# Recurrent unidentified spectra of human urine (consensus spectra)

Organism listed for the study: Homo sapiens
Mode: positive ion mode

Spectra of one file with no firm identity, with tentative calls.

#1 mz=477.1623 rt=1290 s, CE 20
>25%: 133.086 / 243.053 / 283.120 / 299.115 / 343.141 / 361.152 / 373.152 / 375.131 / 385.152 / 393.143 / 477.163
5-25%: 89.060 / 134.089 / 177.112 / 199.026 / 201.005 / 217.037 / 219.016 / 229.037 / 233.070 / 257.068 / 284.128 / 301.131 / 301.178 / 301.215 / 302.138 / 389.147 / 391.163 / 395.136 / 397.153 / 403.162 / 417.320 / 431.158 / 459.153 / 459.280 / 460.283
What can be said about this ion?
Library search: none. Formula candidates: C21H25N4O9+ (92% of fragment height). The first would be C21H24N4O9 as [M+H]+. Under C21H25N4O9+: main product ions: 459.153 C21H23N4O8+, 431.158 C20H23N4O7+, 403.162 C19H23N4O6+, 395.136 C20H19N4O5+, 389.147 C18H21N4O6+, 385.152 C19H21N4O5+, 375.131 C17H19N4O6+, 373.152 C18H21N4O5+, 343.141 C17H19N4O4+, 299.115 C15H15N4O3+, 284.128 C17H18NO3+, 283.120 C15H15N4O2+, 257.068 C12H9N4O3+, 177.112 C8H17O4+, 133.086 C6H13O3+, 89.060 C4H9O2+. Losses from the precursor: H2O to 459.153, CH2O2 to 431.158, C2H2O3 to 403.162.

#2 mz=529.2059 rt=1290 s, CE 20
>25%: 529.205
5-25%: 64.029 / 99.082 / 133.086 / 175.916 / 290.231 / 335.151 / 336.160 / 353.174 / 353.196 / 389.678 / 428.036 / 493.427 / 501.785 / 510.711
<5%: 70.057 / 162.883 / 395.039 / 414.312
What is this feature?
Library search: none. No confident formula. Losses from the precursor: C6H8O6 to 353.174. By mass alone: 133.086 C6H13O3+. Commonly read as 133.086 (polyethylene glycol unit), though other structures fit.

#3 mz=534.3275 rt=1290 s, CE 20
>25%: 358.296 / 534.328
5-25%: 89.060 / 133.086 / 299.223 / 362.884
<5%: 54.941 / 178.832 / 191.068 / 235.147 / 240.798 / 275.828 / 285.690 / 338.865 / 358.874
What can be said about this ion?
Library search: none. Formula candidates: C26H48NO10+ (48% of fragment height). Losses from the precursor: C6H8O6 to 358.296. By mass alone: 133.086 C6H13O3+, 89.060 C4H9O2+.

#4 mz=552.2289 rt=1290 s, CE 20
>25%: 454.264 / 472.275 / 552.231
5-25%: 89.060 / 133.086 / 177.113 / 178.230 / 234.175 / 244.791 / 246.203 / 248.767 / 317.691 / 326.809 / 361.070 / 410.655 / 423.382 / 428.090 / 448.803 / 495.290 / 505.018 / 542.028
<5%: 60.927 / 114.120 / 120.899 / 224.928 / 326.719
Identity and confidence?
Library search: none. No confident formula. By mass alone: 133.086 C6H13O3+, 89.060 C4H9O2+. Commonly read as 133.086 (polyethylene glycol unit), 89.060 (polyethylene glycol unit), though other structures fit.

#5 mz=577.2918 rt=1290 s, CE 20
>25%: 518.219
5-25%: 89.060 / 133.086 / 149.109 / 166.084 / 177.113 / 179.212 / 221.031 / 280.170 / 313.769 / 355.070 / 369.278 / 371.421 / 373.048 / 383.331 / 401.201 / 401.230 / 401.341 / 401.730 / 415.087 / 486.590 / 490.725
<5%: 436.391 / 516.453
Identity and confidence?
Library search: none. No confident formula. Losses from the precursor: C3H9N to 518.219. By mass alone: 133.086 C6H13O3+, 89.060 C4H9O2+. Commonly read as 89.060 (polyethylene glycol unit), though other structures fit.

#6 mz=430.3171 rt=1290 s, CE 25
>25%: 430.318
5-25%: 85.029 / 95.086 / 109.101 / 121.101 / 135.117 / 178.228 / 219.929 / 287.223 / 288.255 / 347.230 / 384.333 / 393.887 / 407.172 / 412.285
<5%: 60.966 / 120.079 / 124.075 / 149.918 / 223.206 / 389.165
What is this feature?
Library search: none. No confident formula. By mass alone: 135.117 C10H15+, 121.101 C9H13+, 109.101 C8H13+, 95.086 C7H11+, 85.029 C4H5O2+.

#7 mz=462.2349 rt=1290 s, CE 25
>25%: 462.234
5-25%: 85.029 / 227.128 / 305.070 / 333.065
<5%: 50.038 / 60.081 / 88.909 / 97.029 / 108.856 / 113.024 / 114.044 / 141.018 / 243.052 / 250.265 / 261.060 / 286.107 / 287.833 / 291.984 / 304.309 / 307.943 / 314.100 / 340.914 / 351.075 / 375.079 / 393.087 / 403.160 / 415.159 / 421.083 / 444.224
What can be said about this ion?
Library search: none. No confident formula. Losses from the precursor: H2O to 444.224. By mass alone: 141.018 C6H5O4+, 113.024 C5H5O3+, 97.029 C5H5O2+, 85.029 C4H5O2+, 60.081 C3H10N+. Commonly read as 85.029 (the acylcarnitine marker), though other structures fit.

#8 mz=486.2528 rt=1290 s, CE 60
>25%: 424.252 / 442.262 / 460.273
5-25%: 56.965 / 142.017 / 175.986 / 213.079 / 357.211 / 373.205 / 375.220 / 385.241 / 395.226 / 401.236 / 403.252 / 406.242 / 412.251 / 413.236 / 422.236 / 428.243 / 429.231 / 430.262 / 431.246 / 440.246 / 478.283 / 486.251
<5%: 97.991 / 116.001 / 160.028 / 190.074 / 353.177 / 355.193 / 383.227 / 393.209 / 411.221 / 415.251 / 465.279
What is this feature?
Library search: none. No confident formula. Losses from the precursor: CO2 to 442.262, CH2O2 + H2O to 422.236.

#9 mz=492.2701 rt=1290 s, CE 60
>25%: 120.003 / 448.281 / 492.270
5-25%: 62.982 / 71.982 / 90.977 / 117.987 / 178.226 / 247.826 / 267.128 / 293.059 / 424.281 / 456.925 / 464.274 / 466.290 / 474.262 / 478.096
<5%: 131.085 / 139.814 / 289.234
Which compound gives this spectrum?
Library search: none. No confident formula. Losses from the precursor: CO to 464.274, CO2 to 448.281.

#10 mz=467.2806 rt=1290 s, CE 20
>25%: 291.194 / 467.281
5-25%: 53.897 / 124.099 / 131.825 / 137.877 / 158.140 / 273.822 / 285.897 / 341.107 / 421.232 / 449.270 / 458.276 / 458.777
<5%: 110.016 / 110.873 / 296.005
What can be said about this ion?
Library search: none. No confident formula. Losses from the precursor: H2O to 449.270. By mass alone: 158.140 C6H16N5+.

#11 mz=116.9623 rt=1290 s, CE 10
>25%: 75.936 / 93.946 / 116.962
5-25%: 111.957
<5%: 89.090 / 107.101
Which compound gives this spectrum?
Reads as inorganic or metal-containing ion. (p = 0.80)

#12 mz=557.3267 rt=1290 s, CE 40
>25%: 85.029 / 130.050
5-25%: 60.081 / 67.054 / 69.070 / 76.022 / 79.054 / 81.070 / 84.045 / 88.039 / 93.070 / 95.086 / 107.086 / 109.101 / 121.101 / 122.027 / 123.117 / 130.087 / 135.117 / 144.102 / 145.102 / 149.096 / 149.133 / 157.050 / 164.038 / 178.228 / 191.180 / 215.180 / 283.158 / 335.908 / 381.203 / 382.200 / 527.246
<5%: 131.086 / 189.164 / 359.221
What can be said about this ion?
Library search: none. No confident formula. By mass alone: 157.050 C7H9O4+, 149.133 C11H17+, 149.096 C10H13O+, 145.102 C11H13+, 144.102 C7H14NO2+, 135.117 C10H15+, 130.087 C6H12NO2+, 130.050 C5H8NO3+, 123.117 C9H15+, 121.101 C9H13+, 109.101 C8H13+, 107.086 C8H11+, 95.086 C7H11+, 93.070 C7H9+, 88.039 C3H6NO2+, 85.029 C4H5O2+, 84.045 C4H6NO+, 81.070 C6H9+, 79.054 C6H7+, 69.070 C5H9+, 67.054 C5H7+, 60.081 C3H10N+. Commonly read as 85.029 (the acylcarnitine marker), though other structures fit.

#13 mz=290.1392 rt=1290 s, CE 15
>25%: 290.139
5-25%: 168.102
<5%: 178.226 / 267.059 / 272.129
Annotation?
[M+H]+ of C16H19NO4; best candidate, uncertain: Benzoylecgonine, CN1C2CCC1C(C(=O)O)C(OC(=O)c1ccccc1)C2. Likely class: Benzene and substituted derivatives. (p = 0.53).
Peaks: 168.102 = C9H14NO2+ (loss of C7H6O2) | 272.129 = C16H18NO3+ (loss of H2O) | 290.139 = C16H20NO4+ precursor
Candidates for C16H19NO4 [M+H]+, with the chance of each: 0.53 Benzoylecgonine, CN1C2CCC1C(C(=O)O)C(OC(=O)c1ccccc1)C2 | 0.20 Norcocaine, COC(=O)C1C2CCC(CC1OC(=O)c1ccccc1)N2 | 0.27 something else

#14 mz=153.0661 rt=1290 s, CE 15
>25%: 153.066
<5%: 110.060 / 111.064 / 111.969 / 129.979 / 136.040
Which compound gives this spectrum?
The ion is C7H9N2O2+.

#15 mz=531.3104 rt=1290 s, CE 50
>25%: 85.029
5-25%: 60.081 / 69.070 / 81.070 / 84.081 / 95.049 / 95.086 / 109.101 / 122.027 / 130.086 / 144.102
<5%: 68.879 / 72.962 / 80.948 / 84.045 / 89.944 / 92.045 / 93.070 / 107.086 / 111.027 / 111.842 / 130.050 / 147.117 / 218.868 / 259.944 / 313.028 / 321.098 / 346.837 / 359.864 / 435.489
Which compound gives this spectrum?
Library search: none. Formula candidates: C26H47N2O7S+ (80% of fragment height). Under C26H47N2O7S+: assigned ions: 144.102 C7H14NO2+, 130.086 C6H12NO2+, 122.027 C3H8NO2S+, 109.101 C8H13+, 95.086 C7H11+, 95.049 C6H7O+, 85.029 C4H5O2+, 84.081 C5H10N+, 81.070 C6H9+, 69.070 C5H9+, 60.081 C3H10N+.

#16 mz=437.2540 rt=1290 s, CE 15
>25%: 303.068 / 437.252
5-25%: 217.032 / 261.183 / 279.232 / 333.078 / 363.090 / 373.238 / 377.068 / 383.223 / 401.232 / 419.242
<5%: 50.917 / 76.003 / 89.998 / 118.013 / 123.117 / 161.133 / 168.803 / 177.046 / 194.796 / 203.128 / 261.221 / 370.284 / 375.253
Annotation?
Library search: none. No confident formula. Losses from the precursor: 2 H2O to 401.232, 3 H2O to 383.223, CH2O2 + H2O to 373.238, C6H8O6 to 261.221. By mass alone: 161.133 C12H17+, 123.117 C9H15+.
